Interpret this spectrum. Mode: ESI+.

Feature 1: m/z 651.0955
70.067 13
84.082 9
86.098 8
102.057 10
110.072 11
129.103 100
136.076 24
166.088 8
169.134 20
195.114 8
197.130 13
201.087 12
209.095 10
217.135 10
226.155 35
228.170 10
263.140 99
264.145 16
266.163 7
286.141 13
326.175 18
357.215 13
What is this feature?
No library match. No formula scored well. Low-mass fragments fit 136.076 C8H10NO+. Commonly read as 136.076 (tyrosine immonium), though other structures fit. Retention 3.9 min.

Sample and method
Source given for the study: food metagenome
Instrument: maXis
Sample: material: food; method: C18 reverse phase, positive ESI, maXis Impact HD; extract: ethanol-water
Data set: GFOP - Food - Plate1-26;28
